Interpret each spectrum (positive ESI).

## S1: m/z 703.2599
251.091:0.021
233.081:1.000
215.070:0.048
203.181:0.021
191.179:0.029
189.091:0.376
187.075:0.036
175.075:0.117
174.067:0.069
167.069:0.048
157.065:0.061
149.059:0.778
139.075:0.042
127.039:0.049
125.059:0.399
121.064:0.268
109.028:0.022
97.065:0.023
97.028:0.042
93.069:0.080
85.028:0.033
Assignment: Formula candidates: C35H43O15+ 0.83. The first would be C35H42O15 as [M+H]+. Assuming C35H43O15+: fragment formulas: 233.081 C13H13O4+, 215.070 C13H11O3+, 189.091 C12H13O2+, 175.075 C11H11O2+, 167.069 C9H11O3+, 157.065 C11H9O+, 149.059 C9H9O2+, 139.075 C8H11O2+, 127.039 C6H7O3+, 125.059 C7H9O2+, 121.064 C8H9O+, 97.028 C5H5O2+, 93.069 C7H9+. Elutes at 10.7 min.

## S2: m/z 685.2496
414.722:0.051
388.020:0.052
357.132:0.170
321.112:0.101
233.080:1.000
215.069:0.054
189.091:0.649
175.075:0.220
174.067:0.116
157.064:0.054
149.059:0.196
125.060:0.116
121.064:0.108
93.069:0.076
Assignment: Low-mass fragments fit 125.060 C7H9O2+, 121.064 C8H9O+, 93.069 C7H9+. Elutes at 10.7 min.

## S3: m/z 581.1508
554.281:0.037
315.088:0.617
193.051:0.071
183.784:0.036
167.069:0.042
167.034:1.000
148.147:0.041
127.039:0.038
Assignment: The ion is C26H29O15+. A better scan would help confirm this. Elutes at 10.8 min.

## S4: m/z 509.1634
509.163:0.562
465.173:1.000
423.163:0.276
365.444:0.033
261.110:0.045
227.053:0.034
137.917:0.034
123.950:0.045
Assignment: Likely formula C22H30O12 ([M+Na]+, ion C22H30NaO12+). Elutes at 10.9 min.

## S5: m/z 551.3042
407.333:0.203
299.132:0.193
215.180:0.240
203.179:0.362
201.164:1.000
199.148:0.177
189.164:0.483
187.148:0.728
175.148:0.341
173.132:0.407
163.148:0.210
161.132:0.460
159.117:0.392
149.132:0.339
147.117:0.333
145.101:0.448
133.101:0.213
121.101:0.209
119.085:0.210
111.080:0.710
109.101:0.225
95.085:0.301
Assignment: Tentative composition C30H47O7S+. Elutes at 10.9 min.
Peaks: 203.179: C15H23+; 201.164: C15H21+; 199.148: C15H19+; 189.164: C14H21+; 187.148: C14H19+; 175.148: C13H19+; 173.132: C13H17+; 163.148: C12H19+; 161.132: C12H17+; 159.117: C12H15+; 149.132: C11H17+; 147.117: C11H15+; 145.101: C11H13+; 133.101: C10H13+; 121.101: C9H13+; 119.085: C9H11+; 111.080: C7H11O+; 109.101: C8H13+; 95.085: C7H11+

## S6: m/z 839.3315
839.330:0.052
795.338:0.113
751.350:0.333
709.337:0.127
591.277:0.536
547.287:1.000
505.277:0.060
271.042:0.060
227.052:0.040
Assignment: Likely formula C38H56O19 ([M+Na]+, ion C38H56NaO19+). Class: Prenol lipids. This ion alone may not settle the call. Elutes at 10.9 min.
Peaks: 839.330: precursor; 795.338: C37H56NaO17+ (loss of CO2); 709.337: C34H54NaO14+; 505.277: C28H41O8+; 271.042: C9H12NaO8+; 227.052: C8H12NaO6+

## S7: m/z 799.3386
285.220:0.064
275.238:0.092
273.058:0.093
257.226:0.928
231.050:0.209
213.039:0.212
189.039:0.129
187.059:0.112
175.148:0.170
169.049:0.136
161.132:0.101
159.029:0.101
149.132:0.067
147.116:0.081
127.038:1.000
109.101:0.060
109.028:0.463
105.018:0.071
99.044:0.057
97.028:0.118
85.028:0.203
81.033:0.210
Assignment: Tentative composition C38H55O18+. Elutes at 11.0 min.
Peaks: 285.220: C20H29O+; 257.226: C19H29+; 231.050: C9H11O7+; 213.039: C9H9O6+; 189.039: C7H9O6+; 187.059: C8H11O5+; 175.148: C13H19+; 169.049: C8H9O4+; 161.132: C12H17+; 159.029: C6H7O5+; 149.132: C11H17+; 147.116: C11H15+; 127.038: C6H7O3+; 109.101: C8H13+; 109.028: C6H5O2+; 105.018: C3H5O4+; 99.044: C5H7O2+; 97.028: C5H5O2+; 85.028: C4H5O2+; 81.033: C5H5O+

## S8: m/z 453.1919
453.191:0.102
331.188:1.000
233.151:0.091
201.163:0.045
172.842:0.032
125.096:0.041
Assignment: Formula candidates: C21H34NaO7S+ 0.44. Elutes at 11.0 min.

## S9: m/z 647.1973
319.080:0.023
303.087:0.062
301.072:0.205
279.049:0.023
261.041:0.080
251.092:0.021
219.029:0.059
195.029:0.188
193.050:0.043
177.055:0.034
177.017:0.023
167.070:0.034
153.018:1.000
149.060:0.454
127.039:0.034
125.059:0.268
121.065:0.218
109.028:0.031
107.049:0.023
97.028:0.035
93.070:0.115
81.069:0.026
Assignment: Tentative composition C31H35O15+. Elutes at 11.0 min.
Peaks: 219.029: C11H7O5+; 195.029: C9H7O5+; 193.050: C10H9O4+; 153.018: C7H5O4+; 149.060: C9H9O2+; 125.059: C7H9O2+; 121.065: C8H9O+; 93.070: C7H9+

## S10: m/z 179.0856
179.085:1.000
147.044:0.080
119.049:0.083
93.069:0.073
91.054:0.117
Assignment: The ion is C14H11+. Elutes at 11.1 min.

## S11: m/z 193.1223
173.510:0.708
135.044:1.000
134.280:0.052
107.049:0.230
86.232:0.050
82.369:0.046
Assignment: The ion is C12H17O2+. Elutes at 11.2 min.
Peaks: 135.044: C8H7O2+ (loss of C4H10); 107.049: C7H7O+ (loss of C5H10O)

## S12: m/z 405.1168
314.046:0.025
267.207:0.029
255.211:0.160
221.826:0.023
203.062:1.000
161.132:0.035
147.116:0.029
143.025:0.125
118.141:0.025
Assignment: The ion at 203.062 would be the monomer if this is a proton-bound dimer. Formula candidates: C19H16F3N4O3+ 0.09. Elutes at 11.2 min.

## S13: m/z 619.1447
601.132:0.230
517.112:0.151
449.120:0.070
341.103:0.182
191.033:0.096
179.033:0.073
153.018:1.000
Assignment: Likely formula C32H26O13 ([M+H]+, ion C32H27O13+). Elutes at 11.3 min.
Peaks: 601.132: C32H25O12+ (loss of H2O); 517.112: C28H21O10+; 191.033: C10H7O4+; 179.033: C9H7O4+; 153.018: C7H5O4+

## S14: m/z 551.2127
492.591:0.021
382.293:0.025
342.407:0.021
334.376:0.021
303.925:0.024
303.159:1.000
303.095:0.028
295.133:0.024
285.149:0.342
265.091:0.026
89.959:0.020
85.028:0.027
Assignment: Tentative composition C27H35O12+. Elutes at 11.3 min.

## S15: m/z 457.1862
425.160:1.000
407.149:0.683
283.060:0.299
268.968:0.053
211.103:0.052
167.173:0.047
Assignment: The ion is C25H29O8+. Elutes at 11.3 min.

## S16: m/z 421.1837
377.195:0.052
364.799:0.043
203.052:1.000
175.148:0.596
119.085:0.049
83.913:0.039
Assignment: Likely formula C20H30O8 ([M+Na]+, ion C20H30NaO8+). Elutes at 11.4 min.
Peaks: 203.052: C6H12NaO6+; 175.148: C13H19+; 119.085: C9H11+

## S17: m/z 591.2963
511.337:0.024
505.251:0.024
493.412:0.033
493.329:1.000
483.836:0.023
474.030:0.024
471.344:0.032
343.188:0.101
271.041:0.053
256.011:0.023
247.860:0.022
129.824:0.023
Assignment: The ion is C30H48NaO8S+. This ion alone may not settle the call. Elutes at 11.6 min.

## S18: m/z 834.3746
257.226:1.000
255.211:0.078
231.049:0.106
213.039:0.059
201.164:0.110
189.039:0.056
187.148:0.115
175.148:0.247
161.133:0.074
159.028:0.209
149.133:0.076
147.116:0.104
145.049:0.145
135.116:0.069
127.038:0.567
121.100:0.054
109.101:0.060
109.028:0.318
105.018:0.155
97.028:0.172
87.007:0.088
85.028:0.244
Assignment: Likely formula C38H56O19 ([M+NH4]+, ion C38H60NO19+). Class: Prenol lipids. Elutes at 11.6 min.
Peaks: 257.226: C19H29+; 231.049: C9H11O7+; 213.039: C9H9O6+; 201.164: C15H21+; 189.039: C7H9O6+; 187.148: C14H19+; 175.148: C13H19+; 161.133: C12H17+; 159.028: C6H7O5+; 149.133: C11H17+; 147.116: C11H15+; 145.049: C6H9O4+; 135.116: C10H15+; 127.038: C6H7O3+; 121.100: C9H13+; 109.101: C8H13+; 109.028: C6H5O2+; 105.018: C3H5O4+; 97.028: C5H5O2+; 87.007: C3H3O3+; 85.028: C4H5O2+

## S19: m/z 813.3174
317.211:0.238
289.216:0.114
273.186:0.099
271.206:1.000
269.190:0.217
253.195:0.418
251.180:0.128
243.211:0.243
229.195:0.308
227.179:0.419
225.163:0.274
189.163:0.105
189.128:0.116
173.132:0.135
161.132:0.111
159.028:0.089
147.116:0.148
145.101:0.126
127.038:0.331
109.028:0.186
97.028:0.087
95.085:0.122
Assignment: Low-mass fragments fit 161.132 C12H17+, 159.028 C6H7O5+, 147.116 C11H15+, 145.101 C11H13+, 127.038 C6H7O3+, 109.028 C6H5O2+, 97.028 C5H5O2+, 95.085 C7H11+. Elutes at 11.6 min.

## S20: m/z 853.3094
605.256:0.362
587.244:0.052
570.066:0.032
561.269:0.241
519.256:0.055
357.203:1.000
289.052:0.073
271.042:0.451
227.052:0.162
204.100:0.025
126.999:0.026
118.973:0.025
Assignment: Likely formula C38H54O20 ([M+Na]+, ion C38H54NaO20+). This ion alone may not settle the call. Elutes at 11.6 min.
Peaks: 587.244: C29H40NaO11+; 357.203: C20H30NaO4+; 289.052: C9H14NaO9+; 271.042: C9H12NaO8+; 227.052: C8H12NaO6+

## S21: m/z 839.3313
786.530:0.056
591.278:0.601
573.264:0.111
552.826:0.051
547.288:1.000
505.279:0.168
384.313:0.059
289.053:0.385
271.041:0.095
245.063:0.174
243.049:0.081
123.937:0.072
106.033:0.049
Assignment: Likely formula C38H56O19 ([M+Na]+, ion C38H56NaO19+). Class: Prenol lipids. This ion alone may not settle the call. Elutes at 11.6 min.
Peaks: 591.278: C31H43O11+; 573.264: C29H42NaO10+; 547.288: C30H43O9+; 505.279: C28H41O8+; 271.041: C9H12NaO8+; 245.063: C8H14NaO7+; 243.049: C10H11O7+

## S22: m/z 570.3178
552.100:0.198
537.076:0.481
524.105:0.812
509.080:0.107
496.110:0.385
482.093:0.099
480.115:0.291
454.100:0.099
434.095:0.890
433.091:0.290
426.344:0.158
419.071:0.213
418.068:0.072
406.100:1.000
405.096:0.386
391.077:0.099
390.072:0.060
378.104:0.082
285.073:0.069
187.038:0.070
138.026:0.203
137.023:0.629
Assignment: Tentative composition C30H49O8S+. What was isolated is the M+1 isotope of that ion. Elutes at 11.6 min.

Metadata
Organism or sample type: Sorghum bicolor
MS platform: Orbitrap Fusion
Run details: method: HSS T3 reversed-phase LC, positive ESI, Orbitrap Fusion; material: root; strain: accession PI29
Dataset: Sorghum Root Metabolomics
